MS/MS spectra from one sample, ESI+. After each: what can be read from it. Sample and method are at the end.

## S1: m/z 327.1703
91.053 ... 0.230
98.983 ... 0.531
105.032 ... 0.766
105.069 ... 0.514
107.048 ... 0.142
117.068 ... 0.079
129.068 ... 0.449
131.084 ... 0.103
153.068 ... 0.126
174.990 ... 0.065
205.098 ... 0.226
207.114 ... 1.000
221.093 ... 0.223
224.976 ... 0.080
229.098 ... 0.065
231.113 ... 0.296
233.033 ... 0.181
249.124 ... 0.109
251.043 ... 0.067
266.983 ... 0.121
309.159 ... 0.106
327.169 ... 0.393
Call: Tentative composition C19H23N2O3+. A better scan would help confirm this. RT 1036 s.

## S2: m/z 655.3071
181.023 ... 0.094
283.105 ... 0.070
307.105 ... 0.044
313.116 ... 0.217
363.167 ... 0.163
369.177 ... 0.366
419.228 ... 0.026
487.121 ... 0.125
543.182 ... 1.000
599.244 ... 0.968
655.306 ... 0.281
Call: Neutral losses: C4H8 to 599.244. Formula candidates: C31H47N2O13+ (score 0.14, explains 94%). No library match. RT 1045 s.

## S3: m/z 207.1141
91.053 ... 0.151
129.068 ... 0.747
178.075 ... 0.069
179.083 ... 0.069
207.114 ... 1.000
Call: Neutral losses: C6H6 to 129.068. Formula candidates: C14H16Na+ (score 0.11, explains 80%). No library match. RT 1053 s.

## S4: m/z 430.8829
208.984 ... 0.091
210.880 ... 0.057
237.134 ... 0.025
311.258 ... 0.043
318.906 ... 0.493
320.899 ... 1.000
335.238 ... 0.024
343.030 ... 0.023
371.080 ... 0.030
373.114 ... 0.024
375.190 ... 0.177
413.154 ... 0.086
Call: Reads as inorganic or metal-containing ion. A better scan would help confirm this. Confidence 0.78. RT 1058 s.

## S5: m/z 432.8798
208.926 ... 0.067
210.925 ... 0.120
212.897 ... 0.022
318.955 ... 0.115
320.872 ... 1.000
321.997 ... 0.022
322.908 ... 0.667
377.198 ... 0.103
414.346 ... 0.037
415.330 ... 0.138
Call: Reads as inorganic or metal-containing ion. Confidence 0.80. RT 1071 s.

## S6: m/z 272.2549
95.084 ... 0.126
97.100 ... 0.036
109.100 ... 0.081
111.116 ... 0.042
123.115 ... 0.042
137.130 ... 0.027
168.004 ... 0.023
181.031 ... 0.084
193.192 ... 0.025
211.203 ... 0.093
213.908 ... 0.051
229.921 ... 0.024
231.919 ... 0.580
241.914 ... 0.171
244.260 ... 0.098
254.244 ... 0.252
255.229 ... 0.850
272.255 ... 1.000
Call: Neutral losses: NH3 to 255.229, H2O to 254.244, CO to 244.260. No formula scored well. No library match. RT 1074 s.

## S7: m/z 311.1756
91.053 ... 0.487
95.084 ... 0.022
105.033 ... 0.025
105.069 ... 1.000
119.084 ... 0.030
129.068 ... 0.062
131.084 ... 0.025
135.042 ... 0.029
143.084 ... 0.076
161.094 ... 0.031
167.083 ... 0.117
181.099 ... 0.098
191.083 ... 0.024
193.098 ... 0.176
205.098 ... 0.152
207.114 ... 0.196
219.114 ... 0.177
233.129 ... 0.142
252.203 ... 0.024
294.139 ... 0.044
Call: Tentative composition C19H23N2O2+. A better scan would help confirm this. RT 1085 s.

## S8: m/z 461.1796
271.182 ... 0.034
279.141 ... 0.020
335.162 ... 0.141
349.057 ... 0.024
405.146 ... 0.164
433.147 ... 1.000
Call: Neutral losses: C2H4 to 433.147. Formula candidates: C23H26N4NaO5+ (score 0.08, explains 78%). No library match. RT 1115 s.

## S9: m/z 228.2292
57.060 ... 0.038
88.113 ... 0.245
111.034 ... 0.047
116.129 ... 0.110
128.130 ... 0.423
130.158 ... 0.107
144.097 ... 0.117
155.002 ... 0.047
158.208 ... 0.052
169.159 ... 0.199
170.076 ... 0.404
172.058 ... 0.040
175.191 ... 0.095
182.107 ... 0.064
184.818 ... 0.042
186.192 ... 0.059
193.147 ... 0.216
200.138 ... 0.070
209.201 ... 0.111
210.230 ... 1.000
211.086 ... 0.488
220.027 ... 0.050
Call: No formula scored well. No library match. RT 1119 s.

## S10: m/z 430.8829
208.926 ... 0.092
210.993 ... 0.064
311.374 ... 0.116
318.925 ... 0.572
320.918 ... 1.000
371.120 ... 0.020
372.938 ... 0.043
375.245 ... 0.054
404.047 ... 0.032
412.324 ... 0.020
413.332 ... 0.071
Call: Reads as inorganic or metal-containing ion. A better scan would help confirm this. Confidence 0.78. RT 1192 s.

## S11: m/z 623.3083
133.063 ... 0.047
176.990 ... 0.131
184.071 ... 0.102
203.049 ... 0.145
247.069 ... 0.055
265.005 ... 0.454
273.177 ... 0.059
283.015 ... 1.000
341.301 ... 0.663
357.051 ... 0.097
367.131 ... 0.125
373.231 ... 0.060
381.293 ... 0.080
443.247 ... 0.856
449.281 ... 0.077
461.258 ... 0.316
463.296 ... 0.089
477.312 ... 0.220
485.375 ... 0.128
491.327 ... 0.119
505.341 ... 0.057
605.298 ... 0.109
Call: Neutral losses: H2O to 605.298, C6H10O5 to 461.258, C6H12O6 to 443.247. No formula scored well. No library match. RT 1199 s.

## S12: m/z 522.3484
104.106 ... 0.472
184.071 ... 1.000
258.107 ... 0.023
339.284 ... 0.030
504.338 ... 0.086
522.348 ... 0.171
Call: No formula scored well. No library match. RT 1212 s.

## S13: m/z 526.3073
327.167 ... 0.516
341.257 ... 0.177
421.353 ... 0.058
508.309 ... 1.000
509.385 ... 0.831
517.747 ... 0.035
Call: Tentative composition C33H40N3O3+. A better scan would help confirm this. Some main peaks are unassigned, so the spectrum may be mixed. RT 1232 s.

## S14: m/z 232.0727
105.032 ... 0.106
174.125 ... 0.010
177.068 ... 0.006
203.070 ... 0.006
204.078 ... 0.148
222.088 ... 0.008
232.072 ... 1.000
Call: Neutral losses: CO to 204.078. Formula candidates: C11H10N3O3+ (score 0.16, explains 75%). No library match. RT 1246 s.

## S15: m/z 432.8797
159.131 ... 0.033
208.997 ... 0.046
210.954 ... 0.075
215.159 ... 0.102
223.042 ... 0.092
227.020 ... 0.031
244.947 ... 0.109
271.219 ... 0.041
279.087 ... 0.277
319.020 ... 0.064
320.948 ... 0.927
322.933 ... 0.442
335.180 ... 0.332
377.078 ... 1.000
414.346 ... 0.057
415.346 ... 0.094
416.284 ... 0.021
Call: Reads as inorganic or metal-containing ion. A better scan would help confirm this. Confidence 0.72. RT 1251 s.

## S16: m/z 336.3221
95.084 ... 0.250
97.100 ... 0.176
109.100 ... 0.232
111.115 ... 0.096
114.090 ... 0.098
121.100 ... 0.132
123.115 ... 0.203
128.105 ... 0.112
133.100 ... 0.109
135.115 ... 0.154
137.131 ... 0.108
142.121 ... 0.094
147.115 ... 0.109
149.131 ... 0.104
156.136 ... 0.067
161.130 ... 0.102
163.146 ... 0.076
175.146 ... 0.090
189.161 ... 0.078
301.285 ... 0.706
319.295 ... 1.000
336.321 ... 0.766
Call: Neutral losses: NH3 to 319.295, H2O + NH3 to 301.285. No formula scored well. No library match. RT 1256 s.

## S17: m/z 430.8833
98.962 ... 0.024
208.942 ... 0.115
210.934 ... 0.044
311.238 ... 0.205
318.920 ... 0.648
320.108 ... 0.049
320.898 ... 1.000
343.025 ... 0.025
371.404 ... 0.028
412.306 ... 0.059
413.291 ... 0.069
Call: Reads as inorganic or metal-containing ion. A better scan would help confirm this. Confidence 0.78. RT 1259 s.

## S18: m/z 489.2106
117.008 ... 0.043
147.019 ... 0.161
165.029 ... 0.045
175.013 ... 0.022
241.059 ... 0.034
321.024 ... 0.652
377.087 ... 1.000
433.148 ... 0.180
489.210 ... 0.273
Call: Neutral losses: C4H8 to 433.148. Formula candidates: C25H30N4NaO5+ (score 0.08, explains 100%). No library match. RT 1260 s.

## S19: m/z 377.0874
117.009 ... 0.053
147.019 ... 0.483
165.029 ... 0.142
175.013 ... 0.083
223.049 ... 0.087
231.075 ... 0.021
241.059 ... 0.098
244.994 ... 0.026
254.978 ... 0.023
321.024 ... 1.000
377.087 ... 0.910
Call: Neutral losses: C4H8 to 321.024. No formula scored well. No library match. RT 1261 s.

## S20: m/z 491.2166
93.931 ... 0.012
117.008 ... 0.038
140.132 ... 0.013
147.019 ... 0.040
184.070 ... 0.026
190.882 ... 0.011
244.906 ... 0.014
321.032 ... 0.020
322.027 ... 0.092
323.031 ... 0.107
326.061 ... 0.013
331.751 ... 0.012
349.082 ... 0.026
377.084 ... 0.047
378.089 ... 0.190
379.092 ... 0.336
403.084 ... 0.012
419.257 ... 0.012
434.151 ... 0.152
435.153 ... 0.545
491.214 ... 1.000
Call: Neutral losses: C4H8 to 435.153. Formula candidates: C28H31N2O6+ (score 0.22, explains 50%). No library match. RT 1267 s.

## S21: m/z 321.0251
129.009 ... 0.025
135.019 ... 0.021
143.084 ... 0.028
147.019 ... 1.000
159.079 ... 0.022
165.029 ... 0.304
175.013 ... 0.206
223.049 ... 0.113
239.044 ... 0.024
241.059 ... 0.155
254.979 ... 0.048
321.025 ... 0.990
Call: Neutral losses: HPO3 to 241.059, H3PO4 to 223.049. No formula scored well. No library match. RT 1276 s.

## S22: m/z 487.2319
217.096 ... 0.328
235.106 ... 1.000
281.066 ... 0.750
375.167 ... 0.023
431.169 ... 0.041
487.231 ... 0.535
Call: Formula candidates: C26H32N4NaO4+ (score 0.10, explains 100%). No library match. RT 1281 s.

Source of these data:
Source: Homo sapiens
MS platform: LTQ Orbitrap Velos
Method: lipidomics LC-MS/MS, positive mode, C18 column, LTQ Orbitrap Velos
Strain: Calu-3
Material: cultured lung cells, lipid extract
Time: 0 h
Extract: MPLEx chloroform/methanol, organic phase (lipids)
Treatment: pandemic H1N1 influenza virus (Cal04)
Study: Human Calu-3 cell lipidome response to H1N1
